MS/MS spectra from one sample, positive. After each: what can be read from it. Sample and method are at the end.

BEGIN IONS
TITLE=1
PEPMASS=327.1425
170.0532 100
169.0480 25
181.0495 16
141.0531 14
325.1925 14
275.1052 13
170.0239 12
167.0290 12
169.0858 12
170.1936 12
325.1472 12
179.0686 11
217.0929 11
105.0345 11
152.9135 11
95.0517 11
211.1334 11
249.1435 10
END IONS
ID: Tentative formulas, best first: C10H24N4O6P+, score 0.09. tR 2.9 min.

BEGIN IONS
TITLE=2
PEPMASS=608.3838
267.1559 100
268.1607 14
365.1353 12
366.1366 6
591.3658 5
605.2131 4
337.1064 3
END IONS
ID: Composition C26H58NO14+; not identified further. Another ion of the same compound would help confirm this. Much of the strong signal is not assigned to this ion. tR 3.0 min.

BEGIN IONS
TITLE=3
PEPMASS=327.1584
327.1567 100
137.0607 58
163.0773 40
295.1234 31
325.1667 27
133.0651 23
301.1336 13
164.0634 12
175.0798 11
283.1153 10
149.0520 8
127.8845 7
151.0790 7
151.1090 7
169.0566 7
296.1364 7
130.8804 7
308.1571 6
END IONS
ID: Composition C20H23O4+; not identified further. tR 3.0 min.

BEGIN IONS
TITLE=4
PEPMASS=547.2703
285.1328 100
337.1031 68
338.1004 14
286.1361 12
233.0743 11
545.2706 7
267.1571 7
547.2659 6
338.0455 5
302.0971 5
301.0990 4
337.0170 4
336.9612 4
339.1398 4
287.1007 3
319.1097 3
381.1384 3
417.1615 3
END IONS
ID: Ion formula probably C24H44NaO12+. Another ion of the same compound would help confirm this. tR 3.0 min.

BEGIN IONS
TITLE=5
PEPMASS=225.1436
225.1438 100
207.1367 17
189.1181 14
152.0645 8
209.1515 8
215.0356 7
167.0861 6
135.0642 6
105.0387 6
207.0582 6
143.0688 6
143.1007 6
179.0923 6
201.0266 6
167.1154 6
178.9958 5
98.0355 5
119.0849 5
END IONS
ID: Not annotated. tR 3.2 min.

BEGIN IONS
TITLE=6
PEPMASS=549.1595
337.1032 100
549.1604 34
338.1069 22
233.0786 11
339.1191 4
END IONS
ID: Tentatively COc1cc(C(=O)OCC2OC(Oc3cc(OC)c(OC)c(OC)c3)C(O)C(O)C2O)cc(OC)c1O or a related isomer (C24H30O13, [M+Na]+). Another ion of the same compound would help confirm this. tR 3.3 min.
Assigned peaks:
  337.1032 = C18H18NaO5+
  549.1604 = C24H30NaO13+ precursor

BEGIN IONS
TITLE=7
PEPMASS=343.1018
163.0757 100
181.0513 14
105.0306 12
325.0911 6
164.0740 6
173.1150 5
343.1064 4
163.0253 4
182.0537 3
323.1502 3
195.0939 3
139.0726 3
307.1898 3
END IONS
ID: C15H19O9+; most likely C15H20O10 as [M+H-H2O]+. No structure assigned. This scan alone may not settle the call. tR 3.3 min.
Assigned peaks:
  163.0757 = C10H11O2+ (loss of C5H8O7)
  181.0513 = C9H9O4+ (loss of C6H10O5)
  325.0911 = C15H17O8+ (loss of H2O)
  343.1064 = C15H19O9+ precursor
Chance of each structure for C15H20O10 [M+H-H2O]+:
  COc1cc(C(=O)OCC2OC(O)C(O)C(O)C2O)cc(OC)c1O: 0.42
  Benzoic acid + 1O, 2MeO, O-Hex, COc1cc(C(=O)OC2OC(CO)C(O)C(O)C2O)cc(OC)c1O: 0.08
  COc1cc(C(=O)OC2C(O)OC(CO)C(O)C2O)cc(OC)c1O: 0.04
  COc1cc(C(=O)OCC(O)C(O)C(O)C(O)C=O)cc(OC)c1O (in silico): 0.03
  not listed: 0.43

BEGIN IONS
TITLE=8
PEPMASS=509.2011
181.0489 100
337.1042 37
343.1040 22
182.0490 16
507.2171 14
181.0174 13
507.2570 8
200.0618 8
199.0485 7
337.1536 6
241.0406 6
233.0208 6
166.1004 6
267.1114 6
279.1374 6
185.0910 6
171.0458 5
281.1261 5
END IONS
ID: C25H33O11+; most likely C25H32O11 as [M+H]+. No structure assigned. Likely class: Tannins. This scan alone may not settle the call. tR 3.3 min.
Assigned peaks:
  171.0458 = C11H7O2+
  181.0489 = C9H9O4+
  279.1374 = C19H19O2+
  281.1261 = C11H21O8+
  343.1040 = C15H19O9+ (loss of C10H14O2)

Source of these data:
Organism or sample type: Homo sapiens
Mass spectrometer: maXis
Treatment: decomposition of donor body outdoors
Material: skin swab
Clinical group: deceased
Extract: 80% methanol
Method: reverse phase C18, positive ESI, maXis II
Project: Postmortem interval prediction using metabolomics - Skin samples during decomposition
